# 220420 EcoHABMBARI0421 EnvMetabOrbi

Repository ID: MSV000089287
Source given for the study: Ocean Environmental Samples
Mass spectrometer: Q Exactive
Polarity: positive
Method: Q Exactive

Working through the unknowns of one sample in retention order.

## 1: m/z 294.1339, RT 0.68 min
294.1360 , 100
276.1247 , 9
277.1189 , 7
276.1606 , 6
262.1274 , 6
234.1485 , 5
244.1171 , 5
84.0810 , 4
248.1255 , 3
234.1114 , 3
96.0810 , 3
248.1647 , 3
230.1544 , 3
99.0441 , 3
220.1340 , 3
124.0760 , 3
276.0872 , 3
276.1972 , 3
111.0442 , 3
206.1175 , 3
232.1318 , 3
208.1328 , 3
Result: Ion formula C15H20NO5+; adduct and structure open.

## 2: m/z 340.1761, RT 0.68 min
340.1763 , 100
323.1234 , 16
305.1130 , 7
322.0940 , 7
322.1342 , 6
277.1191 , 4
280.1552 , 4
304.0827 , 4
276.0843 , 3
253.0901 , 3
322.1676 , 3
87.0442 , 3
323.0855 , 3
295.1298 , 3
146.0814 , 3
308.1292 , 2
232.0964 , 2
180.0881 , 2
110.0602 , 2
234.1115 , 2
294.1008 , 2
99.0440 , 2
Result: Neutral losses: C2H4O2 to 280.1552. Low-mass fragments fit 146.0814 C6H12NO3+, 110.0602 C6H8NO+, 99.0440 C5H7O2+, 87.0442 C4H7O2+.

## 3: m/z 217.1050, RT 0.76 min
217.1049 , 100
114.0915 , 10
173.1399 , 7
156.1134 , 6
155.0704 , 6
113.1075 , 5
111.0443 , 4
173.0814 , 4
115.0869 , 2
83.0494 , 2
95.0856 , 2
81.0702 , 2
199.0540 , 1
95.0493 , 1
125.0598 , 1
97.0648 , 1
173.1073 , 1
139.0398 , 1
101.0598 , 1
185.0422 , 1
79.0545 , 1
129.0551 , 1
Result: Low-mass fragments fit 173.0814 C8H13O4+, 156.1134 C7H14N3O+, 115.0869 C5H11N2O+, 114.0915 C6H12NO+, 113.1075 C6H13N2+, 81.0702 C6H9+, 79.0545 C6H7+.

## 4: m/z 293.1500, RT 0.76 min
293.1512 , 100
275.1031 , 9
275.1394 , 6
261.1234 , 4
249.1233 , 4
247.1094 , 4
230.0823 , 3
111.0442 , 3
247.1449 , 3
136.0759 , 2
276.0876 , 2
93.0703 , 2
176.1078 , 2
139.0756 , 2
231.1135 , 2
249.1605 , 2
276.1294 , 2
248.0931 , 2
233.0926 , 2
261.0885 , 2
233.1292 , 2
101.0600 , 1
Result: Ion formula C15H21N2O4+; adduct and structure open.
Fragment ions: 293.1512 C15H21N2O4+ (precursor) | 275.1394 C15H19N2O3+ (H2O lost) | 261.1234 C14H17N2O3+ (CH4O lost) | 249.1605 C14H21N2O2+ (CO2 lost) | 249.1233 C13H17N2O3+ (C2H4O lost) | 247.1449 C14H19N2O2+ (CH2O2 lost) | 233.1292 C13H17N2O2+ (C2H4O2 lost) | 233.0926 C12H13N2O3+ (C3H8O lost) | 231.1135 C13H15N2O2+ (C2H6O2 lost) | 230.0823 C13H12NO3+ (C2H9NO lost) | 176.1078 C11H14NO+ | 139.0756 C8H11O2+ | 136.0759 C8H10NO+ | 111.0442 C6H7O2+ | 101.0600 C5H9O2+ | 93.0703 C7H9+

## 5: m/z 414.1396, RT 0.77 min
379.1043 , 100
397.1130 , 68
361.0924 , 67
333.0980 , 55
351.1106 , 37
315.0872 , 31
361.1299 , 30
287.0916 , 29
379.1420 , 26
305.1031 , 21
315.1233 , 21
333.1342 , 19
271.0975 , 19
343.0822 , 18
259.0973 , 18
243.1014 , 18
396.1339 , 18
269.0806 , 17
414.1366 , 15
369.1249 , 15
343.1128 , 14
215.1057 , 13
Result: Likely formula C18H20O10 ([M+NH4]+, ion C18H24NO10+).
Fragment ions: 414.1366 C18H24NO10+ (precursor) | 397.1130 C18H21O10+ (NH3 lost) | 361.0924 C18H17O8+ (2 H2O + NH3 lost) | 343.0822 C18H15O7+ (H9NO3 lost) | 333.0980 C17H17O7+ (CH7NO3 lost) | 315.0872 C17H15O6+ (CH9NO4 lost) | 305.1031 C16H17O6+ | 287.0916 C16H15O5+ | 271.0975 C16H15O4+ | 269.0806 C16H13O4+ | 259.0973 C15H15O4+ | 243.1014 C15H15O3+

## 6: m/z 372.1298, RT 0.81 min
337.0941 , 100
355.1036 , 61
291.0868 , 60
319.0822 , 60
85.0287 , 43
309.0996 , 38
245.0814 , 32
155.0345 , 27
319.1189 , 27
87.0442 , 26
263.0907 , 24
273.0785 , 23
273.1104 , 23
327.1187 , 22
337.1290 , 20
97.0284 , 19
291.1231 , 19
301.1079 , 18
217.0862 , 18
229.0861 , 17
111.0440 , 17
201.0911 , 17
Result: Likely formula C16H18O9 ([M+NH4]+, ion C16H22NO9+).
Fragment ions: 355.1036 C16H19O9+ (NH3 lost) | 319.0822 C16H15O7+ (2 H2O + NH3 lost) | 291.0868 C15H15O6+ (CH7NO3 lost) | 245.0814 C14H13O4+ | 229.0861 C14H13O3+ | 217.0862 C13H13O3+ | 201.0911 C13H13O2+ | 155.0345 C7H7O4+ | 111.0440 C6H7O2+ | 97.0284 C5H5O2+ | 87.0442 C4H7O2+ | 85.0287 C4H5O2+

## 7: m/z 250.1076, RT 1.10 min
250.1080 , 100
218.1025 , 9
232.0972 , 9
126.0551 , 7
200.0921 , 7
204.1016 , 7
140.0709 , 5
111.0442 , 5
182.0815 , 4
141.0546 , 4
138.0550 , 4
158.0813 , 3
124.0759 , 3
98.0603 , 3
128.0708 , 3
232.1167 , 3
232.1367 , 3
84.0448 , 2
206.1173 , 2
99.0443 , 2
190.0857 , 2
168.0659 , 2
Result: Ion formula C13H16NO4+; adduct and structure open.
Fragment ions: 250.1080 C13H16NO4+ (precursor) | 232.0972 C13H14NO3+ (H2O lost) | 206.1173 C12H16NO2+ (CO2 lost) | 204.1016 C12H14NO2+ (CH2O2 lost) | 200.0921 C9H14NO4+ (C4H2 lost) | 190.0857 C11H12NO2+ (C2H4O2 lost) | 182.0815 C9H12NO3+ (C4H4O lost) | 168.0659 C8H10NO3+ (C5H6O lost) | 158.0813 C7H12NO3+ (C6H4O lost) | 141.0546 C7H9O3+ | 140.0709 C7H10NO2+ | 138.0550 C7H8NO2+ | 128.0708 C6H10NO2+ | 126.0551 C6H8NO2+ | 124.0759 C7H10NO+ | 111.0442 C6H7O2+ | 99.0443 C5H7O2+ | 98.0603 C5H8NO+ | 84.0448 C4H6NO+

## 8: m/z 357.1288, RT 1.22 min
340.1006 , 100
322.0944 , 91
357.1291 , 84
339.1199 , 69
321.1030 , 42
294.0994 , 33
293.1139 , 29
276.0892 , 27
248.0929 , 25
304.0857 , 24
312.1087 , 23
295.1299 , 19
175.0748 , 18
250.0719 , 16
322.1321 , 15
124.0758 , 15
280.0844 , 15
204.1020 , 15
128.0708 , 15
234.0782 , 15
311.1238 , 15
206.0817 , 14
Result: Neutral losses: CH2O2 to 311.1238, CH2O2 + H2O to 293.1139. Low-mass fragments fit 128.0708 C6H10NO2+, 124.0758 C7H10NO+.
